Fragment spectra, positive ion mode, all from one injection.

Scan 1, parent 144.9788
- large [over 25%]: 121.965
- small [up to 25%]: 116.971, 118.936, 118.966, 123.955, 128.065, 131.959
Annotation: Likely inorganic or metal-containing ion. A better scan would help confirm this. Estimated probability 0.78. It comes off at 9.7 min.

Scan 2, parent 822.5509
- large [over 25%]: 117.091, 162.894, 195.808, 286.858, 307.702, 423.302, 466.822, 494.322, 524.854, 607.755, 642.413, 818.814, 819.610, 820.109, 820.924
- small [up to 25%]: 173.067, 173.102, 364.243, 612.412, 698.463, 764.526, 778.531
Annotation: Low-mass fragments fit 173.102 C6H13N4O2+, 117.091 C6H13O2+. No formula scored well. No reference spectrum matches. It comes off at 9.9 min.

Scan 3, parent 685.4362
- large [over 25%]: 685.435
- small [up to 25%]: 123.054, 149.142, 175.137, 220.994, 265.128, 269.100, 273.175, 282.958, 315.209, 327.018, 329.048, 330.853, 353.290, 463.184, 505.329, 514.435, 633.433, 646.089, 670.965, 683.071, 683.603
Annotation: Ion formula C42H63NaO4P+; adduct and structure open. This ion alone may not settle the call. It comes off at 10.0 min.

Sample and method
Sample: blank injection
